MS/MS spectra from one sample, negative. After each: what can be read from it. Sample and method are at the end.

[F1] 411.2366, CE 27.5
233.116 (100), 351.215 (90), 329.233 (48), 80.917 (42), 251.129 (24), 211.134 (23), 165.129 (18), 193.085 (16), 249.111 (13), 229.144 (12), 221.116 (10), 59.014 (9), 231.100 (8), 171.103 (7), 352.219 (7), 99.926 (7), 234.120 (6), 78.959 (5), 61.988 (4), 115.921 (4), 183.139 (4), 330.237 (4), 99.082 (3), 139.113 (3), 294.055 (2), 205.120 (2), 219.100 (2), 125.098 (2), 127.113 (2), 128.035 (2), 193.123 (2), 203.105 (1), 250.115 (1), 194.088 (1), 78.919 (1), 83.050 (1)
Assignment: Precursor loses C2H4O2 to 351.215. Small ions: 171.103 C9H15O3-, 165.129 C11H17O-, 59.014 C2H3O2-.

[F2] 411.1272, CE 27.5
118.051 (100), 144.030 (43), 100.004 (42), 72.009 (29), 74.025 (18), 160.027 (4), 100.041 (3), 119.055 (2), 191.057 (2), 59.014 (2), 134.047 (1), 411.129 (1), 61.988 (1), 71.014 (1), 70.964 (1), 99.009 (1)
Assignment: Peaks explained: 144.030 C5H6NO4-, 118.051 C4H8NO3-, 100.004 C3H2NO3-, 72.009 C2H2NO2-. Likely N6-Threonylcarbamoyladenosine, CC(O)C(NC(=O)Nc1ncnc2c1ncn2C1OC(CO)C(O)C1O)C(=O)O (C15H20N6O8, [M-H]-). Likely class: Purine nucleosides. (p = 0.86).
Possible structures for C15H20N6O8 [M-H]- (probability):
- N6-Threonylcarbamoyladenosine, CC(O)C(NC(=O)Nc1ncnc2c1ncn2C1OC(CO)C(O)C1O)C(=O)O 86%
- something else 14%

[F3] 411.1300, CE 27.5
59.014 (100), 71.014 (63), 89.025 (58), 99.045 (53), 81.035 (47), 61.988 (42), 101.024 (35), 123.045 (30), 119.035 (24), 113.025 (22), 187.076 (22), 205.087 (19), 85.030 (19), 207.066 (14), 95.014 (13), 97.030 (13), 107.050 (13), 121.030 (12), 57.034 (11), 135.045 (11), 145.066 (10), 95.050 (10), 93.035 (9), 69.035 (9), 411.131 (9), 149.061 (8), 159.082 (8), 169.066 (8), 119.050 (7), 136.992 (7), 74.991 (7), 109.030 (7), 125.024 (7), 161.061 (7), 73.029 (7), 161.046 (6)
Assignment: Assigned ions: 101.024 C4H5O3-, 99.045 C5H7O2-, 89.025 C3H5O3-, 81.035 C5H5O-, 71.014 C3H3O2-, 59.014 C2H3O2-. Tentative composition C19H23O10-. (p = 0.83).

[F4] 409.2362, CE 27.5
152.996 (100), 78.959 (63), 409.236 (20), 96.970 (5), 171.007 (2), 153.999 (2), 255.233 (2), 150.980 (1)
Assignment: Likely the lipid LPA 16:0 (C19H39O7P, [M-H]-). (p = 0.84).

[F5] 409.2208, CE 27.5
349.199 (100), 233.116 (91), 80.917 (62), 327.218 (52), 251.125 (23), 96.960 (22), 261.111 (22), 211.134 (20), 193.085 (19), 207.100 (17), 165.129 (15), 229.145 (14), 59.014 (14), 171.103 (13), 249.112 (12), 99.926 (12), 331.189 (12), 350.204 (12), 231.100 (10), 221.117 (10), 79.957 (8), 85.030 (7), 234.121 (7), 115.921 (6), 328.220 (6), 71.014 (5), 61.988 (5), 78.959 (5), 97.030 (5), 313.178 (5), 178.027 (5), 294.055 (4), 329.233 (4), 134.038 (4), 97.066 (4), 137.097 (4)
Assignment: Small ions: 171.103 C9H15O3-, 165.129 C11H17O-, 85.030 C4H5O2-, 71.014 C3H3O2-, 59.014 C2H3O2-.

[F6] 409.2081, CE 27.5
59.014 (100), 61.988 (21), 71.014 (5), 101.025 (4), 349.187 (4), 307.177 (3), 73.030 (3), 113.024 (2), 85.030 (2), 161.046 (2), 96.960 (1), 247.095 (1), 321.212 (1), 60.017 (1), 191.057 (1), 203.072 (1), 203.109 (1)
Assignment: Tentative composition C18H33O10-. (p = 0.68).

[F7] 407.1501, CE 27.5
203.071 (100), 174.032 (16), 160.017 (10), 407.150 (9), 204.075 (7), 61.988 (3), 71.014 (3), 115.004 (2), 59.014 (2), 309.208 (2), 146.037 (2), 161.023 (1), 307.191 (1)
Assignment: Tentative composition C24H23O6-. (p = 0.61).

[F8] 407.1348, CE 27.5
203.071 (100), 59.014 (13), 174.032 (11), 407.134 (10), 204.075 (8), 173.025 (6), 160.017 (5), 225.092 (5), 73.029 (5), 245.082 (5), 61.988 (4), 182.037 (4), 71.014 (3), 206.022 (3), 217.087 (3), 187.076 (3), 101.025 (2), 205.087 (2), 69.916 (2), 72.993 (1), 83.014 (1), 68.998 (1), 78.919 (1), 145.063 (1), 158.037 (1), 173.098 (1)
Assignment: Main product ions: 245.082 C14H13O4-, 225.092 C15H13O2-, 203.071 C12H11O3-, 73.029 C3H5O2-, 59.014 C2H3O2-. C20H23O9-; most likely C20H24O9 as [M-H]-. No structure assigned. (p = 0.84).

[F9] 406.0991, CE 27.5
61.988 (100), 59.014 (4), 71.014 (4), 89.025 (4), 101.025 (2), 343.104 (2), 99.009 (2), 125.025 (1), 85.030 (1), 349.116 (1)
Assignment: Ranked ion formulas (unconfirmed): C15H20NO12- (95% of fragment height); C16H24NO7S2- (95% of fragment height). If C15H20NO12-: main product ions: 71.014 C3H3O2-, 59.014 C2H3O2-.

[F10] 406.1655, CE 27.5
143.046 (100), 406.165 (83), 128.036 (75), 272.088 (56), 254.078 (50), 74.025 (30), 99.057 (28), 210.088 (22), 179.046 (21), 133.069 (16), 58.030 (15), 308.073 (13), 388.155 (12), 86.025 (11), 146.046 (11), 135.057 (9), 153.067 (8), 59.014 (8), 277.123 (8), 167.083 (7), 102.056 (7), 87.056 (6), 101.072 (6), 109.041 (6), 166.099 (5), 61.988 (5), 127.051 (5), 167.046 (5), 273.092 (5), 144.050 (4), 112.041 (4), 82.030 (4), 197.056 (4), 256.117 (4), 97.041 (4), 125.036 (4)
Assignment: Precursor loses H2O to 388.155. Tentatively CCCCCC(O)SCC(NC(=O)CCC(N)C(=O)O)C(=O)NCC(=O)O or a related isomer (C16H29N3O7S, [M-H]-). Likely class: Carboxylic acids and derivatives. (p = 0.52).

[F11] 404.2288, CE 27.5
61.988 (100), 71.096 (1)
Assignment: Tentative composition C19H34NO8-. (p = 0.61).

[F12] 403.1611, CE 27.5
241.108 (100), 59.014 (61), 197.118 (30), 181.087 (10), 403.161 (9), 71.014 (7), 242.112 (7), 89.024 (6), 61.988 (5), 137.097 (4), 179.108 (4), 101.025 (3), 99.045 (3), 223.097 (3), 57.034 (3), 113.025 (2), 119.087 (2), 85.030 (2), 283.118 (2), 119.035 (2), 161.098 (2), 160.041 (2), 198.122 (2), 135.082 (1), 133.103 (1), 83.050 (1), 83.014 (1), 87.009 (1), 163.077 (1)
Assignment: Precursor loses C6H10O5 to 241.108. Tentatively CC(=CC=CCC(C)C(O)CC(=O)O)C(=O)OC1OC(CO)C(O)C(O)C1O or a related isomer (C18H28O10, [M-H]-). (p = 0.51).

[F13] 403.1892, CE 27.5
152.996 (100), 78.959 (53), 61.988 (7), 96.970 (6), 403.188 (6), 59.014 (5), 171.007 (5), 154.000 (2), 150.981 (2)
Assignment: A weak lead: LPA 16:3, C19H33O7P, [M-H]-. (p = 0.58).

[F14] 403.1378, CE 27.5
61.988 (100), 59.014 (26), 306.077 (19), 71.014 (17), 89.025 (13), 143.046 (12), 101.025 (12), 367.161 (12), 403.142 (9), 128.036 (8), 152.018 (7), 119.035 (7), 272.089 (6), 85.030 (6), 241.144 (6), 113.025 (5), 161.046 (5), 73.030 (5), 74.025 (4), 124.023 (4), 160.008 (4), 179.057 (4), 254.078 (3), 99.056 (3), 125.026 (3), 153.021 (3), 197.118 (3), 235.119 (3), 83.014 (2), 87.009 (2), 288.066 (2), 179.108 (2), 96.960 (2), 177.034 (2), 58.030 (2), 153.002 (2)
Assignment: Small ions: 143.046 C5H7N2O3-, 101.025 C4H5O3-, 89.025 C3H5O3-, 71.014 C3H3O2-, 59.014 C2H3O2-.

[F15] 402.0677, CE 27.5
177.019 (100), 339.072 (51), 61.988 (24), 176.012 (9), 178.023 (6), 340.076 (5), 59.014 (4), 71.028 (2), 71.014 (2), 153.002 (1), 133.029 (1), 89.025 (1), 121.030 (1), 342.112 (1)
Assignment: Tentative composition C15H16NO12-. (p = 0.57).

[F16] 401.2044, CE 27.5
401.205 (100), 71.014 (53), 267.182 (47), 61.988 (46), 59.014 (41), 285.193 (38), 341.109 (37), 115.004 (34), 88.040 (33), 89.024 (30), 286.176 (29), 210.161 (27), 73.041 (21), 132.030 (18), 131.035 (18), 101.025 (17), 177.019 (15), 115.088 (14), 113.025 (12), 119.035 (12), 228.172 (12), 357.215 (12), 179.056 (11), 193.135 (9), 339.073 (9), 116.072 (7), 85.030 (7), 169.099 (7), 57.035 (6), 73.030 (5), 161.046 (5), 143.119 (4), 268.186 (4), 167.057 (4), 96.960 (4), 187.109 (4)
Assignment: Precursor loses CO2 to 357.215. Small ions: 115.004 C4H3O4-, 89.024 C3H5O3-, 88.040 C3H6NO2-, 71.014 C3H3O2-, 59.014 C2H3O2-. Ranked ion formulas (unconfirmed): C17H29N4O7- (89% of fragment height).

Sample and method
Organism listed for the study: Coriandrum sativum
MS platform: Q Exactive
Title: Reference metabolome of Coriandrum sativum, several tissues, redundant spectra removed
